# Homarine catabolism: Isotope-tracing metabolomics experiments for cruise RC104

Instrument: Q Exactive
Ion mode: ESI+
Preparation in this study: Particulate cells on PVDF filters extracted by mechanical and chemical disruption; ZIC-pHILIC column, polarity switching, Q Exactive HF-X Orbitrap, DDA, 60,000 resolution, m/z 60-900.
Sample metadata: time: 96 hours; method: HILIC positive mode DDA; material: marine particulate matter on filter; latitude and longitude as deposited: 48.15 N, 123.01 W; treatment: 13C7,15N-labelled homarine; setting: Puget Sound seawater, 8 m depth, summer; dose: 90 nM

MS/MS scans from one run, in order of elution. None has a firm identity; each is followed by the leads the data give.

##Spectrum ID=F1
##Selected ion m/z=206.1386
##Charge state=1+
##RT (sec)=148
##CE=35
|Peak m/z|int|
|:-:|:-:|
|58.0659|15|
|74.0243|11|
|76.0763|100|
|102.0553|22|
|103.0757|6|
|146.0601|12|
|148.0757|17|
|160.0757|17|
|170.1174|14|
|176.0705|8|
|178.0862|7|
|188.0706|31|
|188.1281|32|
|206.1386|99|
[M+H]+ of C9H19NO4, probably Dexpanthenol, CC(C)(CO)C(O)C(=O)NCCCO. Confidence 0.85.
Candidates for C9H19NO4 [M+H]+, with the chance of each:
  Dexpanthenol, CC(C)(CO)C(O)C(=O)NCCCO 85%
  other 15%
Assigned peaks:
  206.1386 C9H20NO4+ precursor
  188.1281 C9H18NO3+
  170.1174 C9H16NO2+
  103.0757 C5H11O2+ (*C(O)C(C)(C)CO)
  102.0553 C4H8NO2+ (*C(=O)NCCCO)
  76.0763 C3H10NO+
  74.0243 C2H4NO2+
  58.0659 C3H8N+

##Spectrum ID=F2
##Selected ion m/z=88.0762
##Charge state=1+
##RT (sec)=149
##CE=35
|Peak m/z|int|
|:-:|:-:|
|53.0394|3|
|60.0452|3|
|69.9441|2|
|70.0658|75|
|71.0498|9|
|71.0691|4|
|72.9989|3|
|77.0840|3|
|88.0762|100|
Neutral losses: NH3 to 71.0498, H2O to 70.0658. Small ions: 71.0498 C4H7O+.

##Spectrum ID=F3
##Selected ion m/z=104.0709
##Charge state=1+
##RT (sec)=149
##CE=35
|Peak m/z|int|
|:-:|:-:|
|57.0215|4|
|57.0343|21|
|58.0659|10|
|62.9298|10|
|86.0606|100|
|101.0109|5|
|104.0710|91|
[M+H]+ of C4H9NO2, probably 3-aminoisobutanoic acid, CC(CN)C(=O)O. Confidence 0.80.
Candidates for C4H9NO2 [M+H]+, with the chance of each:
  3-aminoisobutanoic acid, CC(CN)C(=O)O 80%
  other 20%
Assigned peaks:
  104.0710 C4H10NO2+ precursor
  86.0606 C4H8NO+
  58.0659 C3H8N+
  57.0343 C3H5O+

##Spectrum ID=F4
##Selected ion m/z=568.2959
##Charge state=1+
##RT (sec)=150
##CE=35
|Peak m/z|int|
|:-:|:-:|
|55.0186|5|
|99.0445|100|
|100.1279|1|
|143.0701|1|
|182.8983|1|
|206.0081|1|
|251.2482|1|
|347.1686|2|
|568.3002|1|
Likely formula C25H42O13 ([M+NH4]+, ion C25H46NO13+). Confidence 0.86.
Assigned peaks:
  568.3002 C25H46NO13+ precursor
  99.0445 C5H7O2+
  55.0186 C3H3O+

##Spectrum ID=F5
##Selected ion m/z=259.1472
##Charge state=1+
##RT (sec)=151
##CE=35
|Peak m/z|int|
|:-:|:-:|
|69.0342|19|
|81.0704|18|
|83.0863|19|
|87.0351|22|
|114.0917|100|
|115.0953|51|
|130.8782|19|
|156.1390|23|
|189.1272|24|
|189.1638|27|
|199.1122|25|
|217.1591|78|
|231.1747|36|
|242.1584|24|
Small ions: 156.1390 C9H18NO+, 114.0917 C6H12NO+, 83.0863 C6H11+, 81.0704 C6H9+.

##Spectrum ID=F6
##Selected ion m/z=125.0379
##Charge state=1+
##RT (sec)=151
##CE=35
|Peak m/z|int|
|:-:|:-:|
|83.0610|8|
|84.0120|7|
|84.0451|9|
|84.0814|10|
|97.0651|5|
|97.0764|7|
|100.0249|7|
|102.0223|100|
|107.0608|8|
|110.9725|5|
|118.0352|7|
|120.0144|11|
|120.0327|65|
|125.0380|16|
Unknown. The spectrum may be mixed.

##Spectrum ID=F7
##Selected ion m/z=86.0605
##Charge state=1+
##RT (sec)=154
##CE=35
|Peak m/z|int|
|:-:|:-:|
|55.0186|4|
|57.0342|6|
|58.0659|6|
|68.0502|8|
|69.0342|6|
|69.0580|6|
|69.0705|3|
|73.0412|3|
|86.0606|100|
Likely formula C4H7NO ([M+H]+, ion C4H8NO+). Confidence 0.88.
Candidates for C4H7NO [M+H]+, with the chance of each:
  Methacrylamide, C=C(C)C(N)=O 10%
  2-(aminomethyl)prop-2-enal, C=C(C=O)CN 4%
  cyclopropanecarboxamide, NC(=O)C1CC1 4%
  3-ethenyloxiran-2-amine, C=CC1OC1N 4%
  other 78%
Assigned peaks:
  86.0606 C4H8NO+ precursor
  69.0342 C4H5O+
  68.0502 C4H6N+
  58.0659 C3H8N+
  57.0342 C3H5O+
  55.0186 C3H3O+

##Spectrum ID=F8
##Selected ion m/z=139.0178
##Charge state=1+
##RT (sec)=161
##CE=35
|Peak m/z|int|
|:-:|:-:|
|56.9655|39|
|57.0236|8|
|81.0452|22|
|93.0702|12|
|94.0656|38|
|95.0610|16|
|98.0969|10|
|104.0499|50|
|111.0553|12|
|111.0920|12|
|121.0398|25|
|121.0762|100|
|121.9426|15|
Likely calcium adduct ion: CaC4H7N2O+. This scan alone may not settle the call. Confidence 0.90.

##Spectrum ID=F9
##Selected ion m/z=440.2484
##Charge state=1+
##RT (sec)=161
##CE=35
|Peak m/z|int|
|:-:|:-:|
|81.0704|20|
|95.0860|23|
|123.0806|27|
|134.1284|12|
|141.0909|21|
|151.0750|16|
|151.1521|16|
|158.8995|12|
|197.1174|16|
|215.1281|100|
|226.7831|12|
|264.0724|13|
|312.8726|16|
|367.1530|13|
Small ions: 123.0806 C8H11O+, 95.0860 C7H11+, 81.0704 C6H9+. Formula candidates: C19H38NO10+ (score 0.49, explains 39%).

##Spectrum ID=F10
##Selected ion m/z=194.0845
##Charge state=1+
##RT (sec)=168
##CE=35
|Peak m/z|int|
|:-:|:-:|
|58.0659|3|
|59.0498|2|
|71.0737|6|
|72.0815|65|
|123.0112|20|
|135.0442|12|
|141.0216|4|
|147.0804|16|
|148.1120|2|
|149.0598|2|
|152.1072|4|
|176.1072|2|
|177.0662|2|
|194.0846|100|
Best ion formula, uncertain: C7H16NO3S+. Confidence 0.77.
Assigned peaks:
  194.0846 C7H16NO3S+ precursor
  123.0112 C3H7O3S+
  72.0815 C4H10N+
  58.0659 C3H8N+

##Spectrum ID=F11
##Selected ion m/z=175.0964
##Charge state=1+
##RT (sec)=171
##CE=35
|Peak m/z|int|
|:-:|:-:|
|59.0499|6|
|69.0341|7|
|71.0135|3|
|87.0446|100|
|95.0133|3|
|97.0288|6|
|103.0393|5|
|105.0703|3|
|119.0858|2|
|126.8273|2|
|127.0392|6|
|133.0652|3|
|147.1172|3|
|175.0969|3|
Likely formula C8H14O4 ([M+H]+, ion C8H15O4+). Confidence 0.85. The spectrum may be mixed.
Assigned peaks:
  175.0969 C8H15O4+ precursor
  127.0392 C6H7O3+
  103.0393 C4H7O3+
  97.0288 C5H5O2+
  87.0446 C4H7O2+
  69.0341 C4H5O+
  59.0499 C3H7O+

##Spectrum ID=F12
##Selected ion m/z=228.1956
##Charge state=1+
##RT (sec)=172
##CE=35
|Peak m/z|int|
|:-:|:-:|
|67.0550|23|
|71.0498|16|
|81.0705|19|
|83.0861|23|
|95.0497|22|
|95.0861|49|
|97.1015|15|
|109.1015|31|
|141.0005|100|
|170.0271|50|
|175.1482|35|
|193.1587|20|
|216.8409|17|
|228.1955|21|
Composition C13H26NO2+; not identified further. Confidence 1.00. The spectrum may be mixed.
Assigned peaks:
  228.1955 C13H26NO2+ precursor
  193.1587 C13H21O+
  175.1482 C13H19+
  109.1015 C8H13+
  97.1015 C7H13+
  95.0861 C7H11+
  95.0497 C6H7O+
  83.0861 C6H11+
  81.0705 C6H9+
  71.0498 C4H7O+
  67.0550 C5H7+

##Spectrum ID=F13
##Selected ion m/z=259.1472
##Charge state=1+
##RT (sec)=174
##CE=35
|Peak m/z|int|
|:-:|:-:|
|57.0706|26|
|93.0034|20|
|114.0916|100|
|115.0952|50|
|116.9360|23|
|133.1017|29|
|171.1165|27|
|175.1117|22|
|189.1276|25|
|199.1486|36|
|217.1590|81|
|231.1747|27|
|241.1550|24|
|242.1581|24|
Small ions: 133.1017 C10H13+, 114.0916 C6H12NO+.

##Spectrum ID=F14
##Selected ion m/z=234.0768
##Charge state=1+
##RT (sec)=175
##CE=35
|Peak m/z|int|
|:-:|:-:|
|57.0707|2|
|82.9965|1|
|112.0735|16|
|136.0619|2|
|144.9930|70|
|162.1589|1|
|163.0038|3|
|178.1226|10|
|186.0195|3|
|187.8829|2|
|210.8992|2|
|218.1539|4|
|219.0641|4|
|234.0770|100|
[M+Na]+ of C7H17NO4S; best candidate, uncertain: C[N+](C)(CCO)CCCS(=O)(=O)[O-]. Likely class: Organic sulfonic acids and derivatives. Confidence 0.54.
Candidates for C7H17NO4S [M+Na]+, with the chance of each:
  C[N+](C)(CCO)CCCS(=O)(=O)[O-] 54%
  other 46%
Assigned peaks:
  234.0770 C7H17NNaO4S+ precursor
  144.9930 C3H6NaO3S+
  112.0735 C4H11NNaO+

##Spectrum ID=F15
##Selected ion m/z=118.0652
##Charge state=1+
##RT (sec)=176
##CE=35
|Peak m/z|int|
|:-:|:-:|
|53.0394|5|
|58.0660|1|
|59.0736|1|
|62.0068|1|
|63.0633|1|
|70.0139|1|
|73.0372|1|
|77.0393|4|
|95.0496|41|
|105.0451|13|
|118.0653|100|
Best ion formula, uncertain: C8H8N+.

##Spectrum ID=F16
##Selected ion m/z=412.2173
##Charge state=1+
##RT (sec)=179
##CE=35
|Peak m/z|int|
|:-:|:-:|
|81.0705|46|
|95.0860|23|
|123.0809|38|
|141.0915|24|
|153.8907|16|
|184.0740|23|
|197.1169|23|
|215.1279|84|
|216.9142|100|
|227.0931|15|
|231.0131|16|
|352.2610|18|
Composition C17H34NO10+; not identified further. Confidence 0.99.
Assigned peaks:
  215.1279 C11H19O4+
  197.1169 C11H17O3+
  184.0740 C9H12O4+•
  141.0915 C8H13O2+
  123.0809 C8H11O+
  95.0860 C7H11+
  81.0705 C6H9+

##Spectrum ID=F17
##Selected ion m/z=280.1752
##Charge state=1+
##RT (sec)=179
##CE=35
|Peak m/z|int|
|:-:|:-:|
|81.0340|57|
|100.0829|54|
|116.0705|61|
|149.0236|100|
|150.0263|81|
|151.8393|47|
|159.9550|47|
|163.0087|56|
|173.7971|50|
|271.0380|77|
Best ion formula, uncertain: C12H26NO6+. This scan alone may not settle the call. Much of the strong signal is not assigned to this ion.

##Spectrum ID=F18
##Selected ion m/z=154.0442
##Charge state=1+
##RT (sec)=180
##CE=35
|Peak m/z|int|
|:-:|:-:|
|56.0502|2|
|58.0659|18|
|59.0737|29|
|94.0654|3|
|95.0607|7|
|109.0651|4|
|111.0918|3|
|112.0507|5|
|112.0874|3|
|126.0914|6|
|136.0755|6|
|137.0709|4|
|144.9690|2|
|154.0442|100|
Small ions: 109.0651 C7H9O+, 95.0607 C5H7N2+, 94.0654 C6H8N+.

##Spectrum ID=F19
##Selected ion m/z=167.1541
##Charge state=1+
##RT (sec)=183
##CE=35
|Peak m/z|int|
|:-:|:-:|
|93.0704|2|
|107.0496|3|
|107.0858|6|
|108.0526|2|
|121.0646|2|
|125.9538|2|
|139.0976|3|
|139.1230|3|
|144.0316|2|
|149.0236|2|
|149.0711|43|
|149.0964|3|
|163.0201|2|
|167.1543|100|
Composition C10H19N2+; not identified further. Another ion of the same compound would help confirm this. The spectrum may be mixed.

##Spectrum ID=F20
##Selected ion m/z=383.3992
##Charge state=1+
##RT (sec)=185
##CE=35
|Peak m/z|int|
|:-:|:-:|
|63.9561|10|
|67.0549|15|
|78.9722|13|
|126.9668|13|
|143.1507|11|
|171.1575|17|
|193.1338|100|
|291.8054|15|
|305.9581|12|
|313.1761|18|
Small ions: 67.0549 C5H7+. Formula candidates: C24H51N2O+ (score 0.52, explains 32%). Top candidate: [M+H]+ of C24H50N2O.

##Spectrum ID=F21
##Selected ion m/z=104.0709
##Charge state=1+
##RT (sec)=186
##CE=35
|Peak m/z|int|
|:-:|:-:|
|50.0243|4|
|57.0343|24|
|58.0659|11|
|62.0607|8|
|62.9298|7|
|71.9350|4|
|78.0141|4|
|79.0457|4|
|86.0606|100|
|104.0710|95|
[M+H]+ of C4H9NO2, probably 3-aminoisobutanoic acid, CC(CN)C(=O)O. Confidence 0.79.
Candidates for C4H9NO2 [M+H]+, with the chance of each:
  3-aminoisobutanoic acid, CC(CN)C(=O)O 79%
  other 21%
Assigned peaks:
  104.0710 C4H10NO2+ precursor
  86.0606 C4H8NO+
  62.0607 C2H8NO+
  58.0659 C3H8N+
  57.0343 C3H5O+

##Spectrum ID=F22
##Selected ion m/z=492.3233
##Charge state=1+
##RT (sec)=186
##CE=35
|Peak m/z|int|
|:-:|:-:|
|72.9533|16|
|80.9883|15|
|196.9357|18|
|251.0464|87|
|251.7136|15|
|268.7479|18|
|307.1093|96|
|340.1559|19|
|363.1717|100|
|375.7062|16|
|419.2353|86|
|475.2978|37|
Likely formula C28H43O4P ([M+NH4]+, ion C28H47NO4P+).

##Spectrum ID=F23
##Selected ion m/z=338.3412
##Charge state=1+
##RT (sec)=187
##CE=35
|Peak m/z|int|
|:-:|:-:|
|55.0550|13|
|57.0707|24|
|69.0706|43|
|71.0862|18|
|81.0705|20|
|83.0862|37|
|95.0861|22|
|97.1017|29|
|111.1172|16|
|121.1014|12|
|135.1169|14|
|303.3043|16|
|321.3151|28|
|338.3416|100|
Likely formula C22H43NO ([M+H]+, ion C22H44NO+). Likely class: Fatty Acyls. Confidence 0.94.
Assigned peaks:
  338.3416 C22H44NO+ precursor
  321.3151 C22H41O+
  135.1169 C10H15+
  121.1014 C9H13+
  111.1172 C8H15+
  97.1017 C7H13+
  95.0861 C7H11+
  83.0862 C6H11+
  81.0705 C6H9+
  71.0862 C5H11+
  69.0706 C5H9+
  57.0707 C4H9+
  55.0550 C4H7+

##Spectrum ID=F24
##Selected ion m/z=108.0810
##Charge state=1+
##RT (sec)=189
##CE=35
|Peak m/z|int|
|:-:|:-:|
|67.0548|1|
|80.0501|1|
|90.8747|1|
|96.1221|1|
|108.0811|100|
Best ion formula, uncertain: C7H10N+. Confidence 0.87.
Assigned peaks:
  108.0811 C7H10N+ precursor
  80.0501 C5H6N+
  67.0548 C5H7+

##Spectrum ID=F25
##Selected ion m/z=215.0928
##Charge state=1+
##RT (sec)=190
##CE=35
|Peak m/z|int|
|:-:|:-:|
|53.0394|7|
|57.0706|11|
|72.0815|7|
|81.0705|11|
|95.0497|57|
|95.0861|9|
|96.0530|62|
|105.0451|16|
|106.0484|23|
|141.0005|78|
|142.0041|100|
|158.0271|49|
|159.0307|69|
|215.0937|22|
Neutral losses: C4H8 to 159.0307. Small ions: 105.0451 C6H5N2+, 95.0861 C7H11+, 95.0497 C6H7O+, 81.0705 C6H9+.

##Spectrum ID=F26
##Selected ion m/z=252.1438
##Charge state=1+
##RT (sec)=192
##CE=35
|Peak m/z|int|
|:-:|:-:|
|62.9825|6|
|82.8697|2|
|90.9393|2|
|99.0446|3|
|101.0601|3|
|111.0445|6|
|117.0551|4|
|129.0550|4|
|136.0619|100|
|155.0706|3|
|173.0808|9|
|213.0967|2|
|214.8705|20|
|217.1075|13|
Composition C10H22NO6+; not identified further. This scan alone may not settle the call.

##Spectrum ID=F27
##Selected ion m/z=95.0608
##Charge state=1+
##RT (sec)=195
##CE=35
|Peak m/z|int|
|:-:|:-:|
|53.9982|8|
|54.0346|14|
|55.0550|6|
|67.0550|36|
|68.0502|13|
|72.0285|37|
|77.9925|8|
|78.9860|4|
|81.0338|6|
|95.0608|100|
Neutral losses: HCN to 68.0502. Small ions: 68.0502 C4H6N+. The spectrum may be mixed.

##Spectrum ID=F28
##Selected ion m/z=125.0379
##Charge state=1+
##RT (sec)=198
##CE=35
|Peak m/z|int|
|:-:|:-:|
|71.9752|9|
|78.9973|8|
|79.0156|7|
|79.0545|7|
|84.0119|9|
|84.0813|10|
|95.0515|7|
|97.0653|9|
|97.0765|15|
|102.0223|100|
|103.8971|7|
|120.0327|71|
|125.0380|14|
Unknown. The spectrum may be mixed.

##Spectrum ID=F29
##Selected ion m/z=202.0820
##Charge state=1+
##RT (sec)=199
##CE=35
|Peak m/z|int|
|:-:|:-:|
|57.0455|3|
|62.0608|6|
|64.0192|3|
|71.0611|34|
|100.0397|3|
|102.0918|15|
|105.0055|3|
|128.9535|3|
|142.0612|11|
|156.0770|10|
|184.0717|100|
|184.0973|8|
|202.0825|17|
Neutral losses: H2O to 184.0717, CH2O2 to 156.0770, C2H4O2 to 142.0612. Small ions: 156.0770 C6H10N3O2+, 142.0612 C5H8N3O2+, 102.0918 C5H12NO+, 71.0611 C3H7N2+.
